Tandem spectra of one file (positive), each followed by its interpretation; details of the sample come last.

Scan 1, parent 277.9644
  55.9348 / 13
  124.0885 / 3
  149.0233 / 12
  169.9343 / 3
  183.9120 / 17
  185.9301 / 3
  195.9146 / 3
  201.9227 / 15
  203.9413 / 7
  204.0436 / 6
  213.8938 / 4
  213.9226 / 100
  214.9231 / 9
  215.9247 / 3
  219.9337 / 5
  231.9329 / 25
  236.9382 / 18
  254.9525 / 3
Likely inorganic or metal-containing ion. Retention 4.7 min.

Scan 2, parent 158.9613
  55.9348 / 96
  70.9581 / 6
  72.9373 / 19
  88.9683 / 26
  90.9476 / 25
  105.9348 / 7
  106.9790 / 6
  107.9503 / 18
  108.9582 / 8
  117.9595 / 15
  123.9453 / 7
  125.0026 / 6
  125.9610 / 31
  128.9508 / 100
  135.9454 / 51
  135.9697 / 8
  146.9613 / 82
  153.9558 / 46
Likely inorganic or metal-containing ion. Retention 4.7 min.

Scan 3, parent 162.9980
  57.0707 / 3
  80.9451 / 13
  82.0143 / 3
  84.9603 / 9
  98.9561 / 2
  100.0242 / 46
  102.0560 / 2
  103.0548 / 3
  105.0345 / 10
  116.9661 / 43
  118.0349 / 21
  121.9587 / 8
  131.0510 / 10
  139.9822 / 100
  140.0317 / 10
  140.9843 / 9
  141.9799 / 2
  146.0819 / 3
Likely inorganic or metal-containing ion. Retention 4.6 min.

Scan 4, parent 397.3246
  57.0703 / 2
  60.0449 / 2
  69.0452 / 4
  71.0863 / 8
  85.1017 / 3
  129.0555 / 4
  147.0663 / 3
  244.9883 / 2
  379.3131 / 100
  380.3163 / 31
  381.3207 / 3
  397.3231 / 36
Mass differences fit H2O to 379.3131. Retention 4.7 min.

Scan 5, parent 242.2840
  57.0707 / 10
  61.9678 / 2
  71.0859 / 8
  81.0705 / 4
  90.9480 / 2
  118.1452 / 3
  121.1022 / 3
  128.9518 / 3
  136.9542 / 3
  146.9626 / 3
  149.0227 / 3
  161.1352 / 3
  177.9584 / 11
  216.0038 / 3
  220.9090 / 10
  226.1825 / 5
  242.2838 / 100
Composition C16H36N+; not identified further. Retention 4.7 min.

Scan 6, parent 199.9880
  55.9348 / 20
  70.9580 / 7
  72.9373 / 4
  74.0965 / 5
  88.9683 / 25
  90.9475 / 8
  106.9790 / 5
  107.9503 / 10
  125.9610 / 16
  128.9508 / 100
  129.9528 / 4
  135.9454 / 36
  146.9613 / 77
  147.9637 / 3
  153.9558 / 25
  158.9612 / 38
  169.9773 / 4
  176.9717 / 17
Likely inorganic or metal-containing ion. Retention 4.7 min.

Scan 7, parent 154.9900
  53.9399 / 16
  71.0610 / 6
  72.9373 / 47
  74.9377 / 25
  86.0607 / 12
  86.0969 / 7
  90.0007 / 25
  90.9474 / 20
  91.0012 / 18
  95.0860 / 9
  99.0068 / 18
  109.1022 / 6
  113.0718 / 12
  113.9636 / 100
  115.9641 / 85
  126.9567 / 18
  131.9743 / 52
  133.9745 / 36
Likely inorganic or metal-containing ion. Retention 4.8 min.

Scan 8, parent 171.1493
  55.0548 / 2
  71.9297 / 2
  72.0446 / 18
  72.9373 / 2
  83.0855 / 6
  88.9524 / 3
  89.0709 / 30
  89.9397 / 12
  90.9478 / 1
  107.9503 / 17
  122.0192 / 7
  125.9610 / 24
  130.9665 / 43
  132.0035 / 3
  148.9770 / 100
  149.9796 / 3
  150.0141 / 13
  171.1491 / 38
Ion formula probably C9H19N2O+. Much of the strong signal is not assigned to this ion. Retention 4.9 min.

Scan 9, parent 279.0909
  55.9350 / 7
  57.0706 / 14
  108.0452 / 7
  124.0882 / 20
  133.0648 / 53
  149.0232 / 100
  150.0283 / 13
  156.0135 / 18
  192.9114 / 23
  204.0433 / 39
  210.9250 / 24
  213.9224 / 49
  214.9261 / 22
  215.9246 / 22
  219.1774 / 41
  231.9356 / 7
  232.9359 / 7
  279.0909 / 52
Tentatively Sulfisomidine, Cc1cc(NS(=O)(=O)c2ccc(N)cc2)nc(C)n1 or a related isomer (C12H14N4O2S, [M+H]+). Retention 5.0 min.

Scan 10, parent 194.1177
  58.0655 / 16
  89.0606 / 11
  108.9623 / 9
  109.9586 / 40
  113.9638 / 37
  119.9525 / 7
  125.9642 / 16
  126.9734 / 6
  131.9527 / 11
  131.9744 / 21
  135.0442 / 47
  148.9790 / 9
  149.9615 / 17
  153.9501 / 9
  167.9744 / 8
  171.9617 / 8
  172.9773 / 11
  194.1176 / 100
Ion formula probably C11H16NO2+. Retention 4.6 min.

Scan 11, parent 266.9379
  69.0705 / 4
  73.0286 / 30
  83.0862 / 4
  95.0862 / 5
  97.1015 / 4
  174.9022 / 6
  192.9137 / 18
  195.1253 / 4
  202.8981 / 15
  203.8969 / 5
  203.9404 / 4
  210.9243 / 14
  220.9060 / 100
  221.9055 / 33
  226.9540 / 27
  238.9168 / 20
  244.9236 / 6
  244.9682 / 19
Likely inorganic or metal-containing ion. Retention 4.7 min.

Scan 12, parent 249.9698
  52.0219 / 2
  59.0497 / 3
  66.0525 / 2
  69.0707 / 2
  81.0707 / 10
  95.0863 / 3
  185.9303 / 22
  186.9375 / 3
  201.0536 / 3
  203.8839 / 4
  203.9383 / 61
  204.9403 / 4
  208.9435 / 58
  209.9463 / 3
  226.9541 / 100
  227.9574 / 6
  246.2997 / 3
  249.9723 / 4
Likely inorganic or metal-containing ion. Retention 4.9 min.

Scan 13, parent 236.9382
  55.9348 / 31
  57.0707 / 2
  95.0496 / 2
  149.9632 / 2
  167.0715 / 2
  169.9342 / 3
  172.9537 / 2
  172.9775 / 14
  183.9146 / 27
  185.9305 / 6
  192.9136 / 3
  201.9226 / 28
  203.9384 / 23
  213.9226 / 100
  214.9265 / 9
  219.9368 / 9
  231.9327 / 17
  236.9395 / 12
Likely inorganic or metal-containing ion. Retention 4.7 min.

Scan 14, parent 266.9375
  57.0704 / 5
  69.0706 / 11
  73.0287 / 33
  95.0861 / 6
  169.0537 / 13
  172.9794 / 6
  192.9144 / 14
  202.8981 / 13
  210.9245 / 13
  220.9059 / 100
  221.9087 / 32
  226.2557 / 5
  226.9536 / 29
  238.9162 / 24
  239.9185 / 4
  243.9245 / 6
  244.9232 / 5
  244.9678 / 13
Likely inorganic or metal-containing ion. Retention 4.8 min.

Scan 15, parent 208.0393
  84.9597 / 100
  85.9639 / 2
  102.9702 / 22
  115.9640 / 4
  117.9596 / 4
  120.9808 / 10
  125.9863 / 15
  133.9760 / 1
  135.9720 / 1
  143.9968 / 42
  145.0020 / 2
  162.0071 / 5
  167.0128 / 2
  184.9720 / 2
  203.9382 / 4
Probably not a sample metabolite as such: calcium adduct ion, CaC7H10N3O2+. Retention 4.7 min.

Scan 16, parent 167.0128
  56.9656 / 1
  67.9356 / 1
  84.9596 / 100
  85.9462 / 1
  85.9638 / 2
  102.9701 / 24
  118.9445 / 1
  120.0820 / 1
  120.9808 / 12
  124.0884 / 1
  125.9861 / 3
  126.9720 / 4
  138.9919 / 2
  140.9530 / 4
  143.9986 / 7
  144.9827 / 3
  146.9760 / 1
Likely inorganic or metal-containing ion. Retention 4.9 min.

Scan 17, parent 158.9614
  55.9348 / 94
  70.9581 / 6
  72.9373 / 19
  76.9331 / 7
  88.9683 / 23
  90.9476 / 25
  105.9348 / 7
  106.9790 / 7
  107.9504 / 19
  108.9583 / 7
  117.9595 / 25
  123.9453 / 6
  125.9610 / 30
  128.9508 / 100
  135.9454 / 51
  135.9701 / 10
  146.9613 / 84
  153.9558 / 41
Likely inorganic or metal-containing ion. Retention 4.9 min.

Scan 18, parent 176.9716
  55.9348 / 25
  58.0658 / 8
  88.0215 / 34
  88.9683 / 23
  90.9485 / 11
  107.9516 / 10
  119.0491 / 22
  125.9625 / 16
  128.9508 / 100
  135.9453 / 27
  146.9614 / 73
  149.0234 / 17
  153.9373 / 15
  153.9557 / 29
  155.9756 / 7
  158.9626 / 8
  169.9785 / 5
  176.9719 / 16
Likely inorganic or metal-containing ion. Retention 4.8 min.

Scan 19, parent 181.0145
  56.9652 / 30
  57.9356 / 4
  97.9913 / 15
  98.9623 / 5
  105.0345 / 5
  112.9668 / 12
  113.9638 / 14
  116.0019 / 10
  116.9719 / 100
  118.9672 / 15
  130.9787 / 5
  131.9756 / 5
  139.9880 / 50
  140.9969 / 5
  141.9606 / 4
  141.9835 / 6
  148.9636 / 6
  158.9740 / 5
Likely inorganic or metal-containing ion. Retention 4.9 min.

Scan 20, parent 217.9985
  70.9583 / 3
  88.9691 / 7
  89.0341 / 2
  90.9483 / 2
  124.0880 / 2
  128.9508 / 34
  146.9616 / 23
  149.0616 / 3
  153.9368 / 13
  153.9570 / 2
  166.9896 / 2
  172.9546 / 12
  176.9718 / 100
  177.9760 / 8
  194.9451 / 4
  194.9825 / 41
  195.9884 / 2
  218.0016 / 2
Likely inorganic or metal-containing ion. Retention 4.8 min.

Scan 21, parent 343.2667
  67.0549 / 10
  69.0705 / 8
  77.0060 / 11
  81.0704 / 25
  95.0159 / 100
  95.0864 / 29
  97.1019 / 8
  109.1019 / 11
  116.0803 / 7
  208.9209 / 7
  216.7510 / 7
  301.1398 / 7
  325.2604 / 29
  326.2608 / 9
Ion formula probably C20H39O2S+. Retention 4.7 min.
Peak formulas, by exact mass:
- 109.1019 C8H13+
- 97.1019 C7H13+
- 95.0864 C7H11+
- 95.0159 C2H7O2S+
- 81.0704 C6H9+
- 77.0060 C2H5OS+
- 69.0705 C5H9+
- 67.0549 C5H7+
Candidates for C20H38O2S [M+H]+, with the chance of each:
- 16% CCCCCC=CCC=CCCCCCCCCS(=O)CCO (in silico)
- 84% none of these

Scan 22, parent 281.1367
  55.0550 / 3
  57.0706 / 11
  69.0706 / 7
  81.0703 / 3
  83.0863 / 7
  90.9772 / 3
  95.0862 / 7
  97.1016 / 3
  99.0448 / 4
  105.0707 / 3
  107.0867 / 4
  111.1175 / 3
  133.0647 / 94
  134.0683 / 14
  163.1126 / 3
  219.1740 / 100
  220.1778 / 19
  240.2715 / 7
Ion formula probably C15H21O5+. Much of the strong signal is not assigned to this ion. Retention 5.0 min.

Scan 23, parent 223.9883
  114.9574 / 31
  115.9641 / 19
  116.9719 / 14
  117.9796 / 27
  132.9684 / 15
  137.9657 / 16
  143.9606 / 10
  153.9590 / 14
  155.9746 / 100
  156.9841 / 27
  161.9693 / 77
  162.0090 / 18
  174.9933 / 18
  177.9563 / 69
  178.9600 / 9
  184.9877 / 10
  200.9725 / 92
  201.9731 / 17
Likely inorganic or metal-containing ion. Retention 4.9 min.

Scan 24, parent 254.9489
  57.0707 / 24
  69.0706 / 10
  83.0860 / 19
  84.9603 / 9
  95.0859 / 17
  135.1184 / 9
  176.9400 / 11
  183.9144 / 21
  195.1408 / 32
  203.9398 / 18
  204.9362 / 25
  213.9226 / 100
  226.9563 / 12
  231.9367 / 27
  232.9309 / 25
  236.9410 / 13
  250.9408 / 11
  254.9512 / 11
Likely inorganic or metal-containing ion. This scan alone may not settle the call. Retention 4.7 min.

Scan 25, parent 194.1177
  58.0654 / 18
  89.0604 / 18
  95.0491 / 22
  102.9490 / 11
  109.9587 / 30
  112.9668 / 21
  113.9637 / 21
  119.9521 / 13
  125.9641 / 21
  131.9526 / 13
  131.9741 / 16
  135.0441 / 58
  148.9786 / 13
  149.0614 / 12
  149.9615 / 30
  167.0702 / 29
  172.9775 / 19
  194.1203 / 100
Mass differences fit C3H9N to 135.0441. Retention 5.0 min.

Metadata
Mass spectrometer: Q Exactive
Run type: blank
Method: C18 RP-UHPLC, positive mode, Q Exactive
Data set: ONR HumanStudy
Keywords: Sleep
